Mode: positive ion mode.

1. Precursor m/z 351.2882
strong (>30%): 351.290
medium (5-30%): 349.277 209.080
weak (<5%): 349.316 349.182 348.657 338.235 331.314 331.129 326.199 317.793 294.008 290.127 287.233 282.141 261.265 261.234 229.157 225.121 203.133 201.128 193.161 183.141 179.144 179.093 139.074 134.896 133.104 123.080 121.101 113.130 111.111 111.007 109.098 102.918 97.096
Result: Ion formula C20H40NaO3+; adduct and structure open. Another ion of the same compound would help confirm this. RT 624 s.

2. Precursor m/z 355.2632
strong (>30%): 355.262 [C22H36NaO2+ precursor]
medium (5-30%): 353.267 341.308 339.295 267.268 [C18H35O+ loss of C4HNaO] 265.255 [C18H33O+ loss of C4H3NaO] 263.244 135.120 111.116 [C8H15+] 109.101 95.086 [C7H11+]
weak (<5%): 353.204 340.289 337.273 289.258 285.233 283.259 279.272 [C19H35O+ loss of C3HNaO] 266.260 264.251 247.250 246.229 198.103 189.164 179.178 163.148 153.127 149.142 137.134 [C10H17+] 133.098 132.090 123.118 [C9H15+] 97.103 [C7H13+] 93.069 90.056 81.071 [C6H9+]
Result: Ion formula probably C22H36NaO2+. Another ion of the same compound would help confirm this. Confidence 0.89. RT 627 s.

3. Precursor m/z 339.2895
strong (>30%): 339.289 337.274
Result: Ion formula probably C21H39O3+. This scan alone may not settle the call. RT 618 s.

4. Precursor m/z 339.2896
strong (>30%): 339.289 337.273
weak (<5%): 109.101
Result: Ion formula probably C21H39O3+. This scan alone may not settle the call. RT 617 s.

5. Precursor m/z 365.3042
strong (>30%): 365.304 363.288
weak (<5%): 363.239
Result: Ion formula C21H42NaO3+; adduct and structure open. Another ion of the same compound would help confirm this. RT 623 s.

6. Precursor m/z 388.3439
strong (>30%): 371.319 [C22H43O4+ loss of NH3] 353.306 [C22H41O3+ loss of H2O + NH3] 279.270 [C19H35O+]
medium (5-30%): 372.320 372.244 369.355 354.311 311.300 297.280 [C19H37O2+ loss of C3H9NO2] 280.272 279.229 262.264 261.264 241.219 [C15H29O2+] 151.114 [C10H15O+] 149.133 [C11H17+] 135.119 [C10H15+] 121.103 [C9H13+] 111.119 [C8H15+] 109.104 [C8H13+] 107.086 [C8H11+] 97.101 [C7H13+] 95.084 85.099
weak (<5%): 341.155 281.280 277.224 271.011 163.150 153.128 148.104 137.132 [C10H17+] 133.100 [C10H13+] 127.151 123.117 [C9H15+] 79.060
Result: Tentatively the lipid MG 19:1 (C22H42O4, [M+NH4]+). Confidence 0.84. RT 622 s.

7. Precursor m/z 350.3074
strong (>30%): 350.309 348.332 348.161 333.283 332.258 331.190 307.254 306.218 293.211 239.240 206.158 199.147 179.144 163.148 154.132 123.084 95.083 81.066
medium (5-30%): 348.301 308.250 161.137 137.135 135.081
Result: Ion formula probably C22H40NO2+. RT 627 s.

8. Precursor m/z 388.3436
strong (>30%): 371.318 [C22H43O4+ loss of NH3] 353.307 [C22H41O3+ loss of H2O + NH3] 279.271 [C19H35O+]
medium (5-30%): 372.323 369.358 354.307 353.266 341.289 323.274 297.283 [C19H37O2+ loss of C3H9NO2] 291.243 281.282 280.274 261.260 [C19H33+] 223.168 191.147 163.150 [C12H19+] 151.148 [C11H19+] 149.133 [C11H17+] 135.118 [C10H15+] 123.118 [C9H15+] 121.102 [C9H13+] 109.101 [C8H13+] 107.088 [C8H11+] 85.101 [C6H13+] 83.086 [C6H11+] 81.071 [C6H9+]
weak (<5%): 373.313 213.166 [C16H21+] 203.180 [C15H23+] 183.139 [C11H19O2+] 177.162 177.132 163.115 111.120 111.083 [C7H11O+]
Result: Tentatively the lipid MG 19:1 (C22H42O4, [M+NH4]+). Confidence 0.84. RT 620 s.

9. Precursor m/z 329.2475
strong (>30%): 329.247 [C20H34NaO2+ precursor]
medium (5-30%): 327.288 311.298 283.266 265.257 [C18H33O+ loss of C2HNaO] 247.245 [C18H31+ loss of C2H3NaO2] 121.101 97.101 [C7H13+] 95.088 [C7H11+]
weak (<5%): 327.242 315.293 313.271 312.297 295.249 285.312 271.271 271.241 266.255 239.233 223.208 [C15H27O+] 177.163 157.124 [C9H17O2+] 153.131 150.138 127.148 [C9H19+] 125.135 [C9H17+] 123.118 [C9H15+] 111.082 [C7H11O+] 110.105 109.103 [C8H13+] 105.075 85.102 [C6H13+] 83.084 83.049 [C5H7O+] 81.070 [C6H9+] 75.043 [C3H7O2+]
Result: Ion formula probably C20H34NaO2+. Another ion of the same compound would help confirm this. Confidence 0.82. RT 617 s.

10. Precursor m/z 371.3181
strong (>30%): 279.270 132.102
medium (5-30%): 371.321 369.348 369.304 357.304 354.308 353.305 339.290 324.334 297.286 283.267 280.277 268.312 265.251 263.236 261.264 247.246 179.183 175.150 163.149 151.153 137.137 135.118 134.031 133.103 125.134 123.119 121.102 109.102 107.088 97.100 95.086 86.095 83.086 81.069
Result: Mass differences fit CH4O to 339.290. By mass alone: 125.134 C9H17+, 123.119 C9H15+, 83.086 C6H11+. No confident formula. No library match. RT 622 s.

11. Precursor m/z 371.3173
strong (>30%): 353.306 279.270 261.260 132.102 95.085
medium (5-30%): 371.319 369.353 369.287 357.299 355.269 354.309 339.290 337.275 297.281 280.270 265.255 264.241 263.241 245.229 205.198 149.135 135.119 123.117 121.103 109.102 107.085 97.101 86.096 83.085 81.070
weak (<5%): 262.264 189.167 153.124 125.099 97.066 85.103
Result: Mass differences fit H2O to 353.306, CH4O to 339.290. By mass alone: 149.135 C11H17+, 135.119 C10H15+, 121.103 C9H13+, 97.101 C7H13+, 86.096 C5H12N+, 83.085 C6H11+. Possible markers: 86.096 (leucine or isoleucine immonium). No confident formula. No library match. RT 620 s.

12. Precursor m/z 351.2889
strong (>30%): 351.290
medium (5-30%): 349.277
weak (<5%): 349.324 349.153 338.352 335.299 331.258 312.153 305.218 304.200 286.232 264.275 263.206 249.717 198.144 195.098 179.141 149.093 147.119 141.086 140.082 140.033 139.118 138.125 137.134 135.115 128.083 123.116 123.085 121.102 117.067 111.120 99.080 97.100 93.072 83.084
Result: Ion formula C20H40NaO3+; adduct and structure open. Another ion of the same compound would help confirm this. RT 622 s.

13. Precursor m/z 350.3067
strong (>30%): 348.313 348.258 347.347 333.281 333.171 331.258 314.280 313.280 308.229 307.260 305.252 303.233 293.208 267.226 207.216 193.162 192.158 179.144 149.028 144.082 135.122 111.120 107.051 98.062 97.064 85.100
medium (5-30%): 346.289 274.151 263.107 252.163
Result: Ion formula probably C22H40NO2+. RT 626 s.

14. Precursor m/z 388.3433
strong (>30%): 371.315 [C22H43O4+ loss of NH3] 353.306 [C22H41O3+ loss of H2O + NH3] 279.270 [C19H35O+]
medium (5-30%): 372.320 354.315 297.279 [C19H37O2+ loss of C3H9NO2] 280.271 261.260 [C19H33+] 149.135 [C11H17+] 135.118 [C10H15+] 123.117 [C9H15+] 121.102 [C9H13+] 109.100 [C8H13+] 97.101 [C7H13+] 95.084 [C7H11+]
weak (<5%): 373.322 369.351 341.281 311.296 298.289 262.262 219.208 203.178 177.126 163.148 151.110 147.119 143.109 137.132 136.124 129.092 125.134 111.116 111.082 97.067 81.070 [C6H9+]
Result: Tentatively the lipid MG 19:1 (C22H42O4, [M+NH4]+). Confidence 0.86. RT 621 s.

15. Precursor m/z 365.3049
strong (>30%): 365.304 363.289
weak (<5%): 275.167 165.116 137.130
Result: Ion formula C21H42NaO3+; adduct and structure open. Another ion of the same compound would help confirm this. RT 627 s.

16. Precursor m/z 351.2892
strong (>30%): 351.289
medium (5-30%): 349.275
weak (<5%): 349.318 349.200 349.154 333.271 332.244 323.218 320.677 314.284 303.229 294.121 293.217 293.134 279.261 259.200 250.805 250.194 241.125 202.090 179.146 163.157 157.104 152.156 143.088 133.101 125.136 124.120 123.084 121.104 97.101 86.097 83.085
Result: Ion formula C20H40NaO3+; adduct and structure open. Another ion of the same compound would help confirm this. RT 625 s.

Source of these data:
Organism: Mus musculus
Mass spectrometer: maXis
Preparation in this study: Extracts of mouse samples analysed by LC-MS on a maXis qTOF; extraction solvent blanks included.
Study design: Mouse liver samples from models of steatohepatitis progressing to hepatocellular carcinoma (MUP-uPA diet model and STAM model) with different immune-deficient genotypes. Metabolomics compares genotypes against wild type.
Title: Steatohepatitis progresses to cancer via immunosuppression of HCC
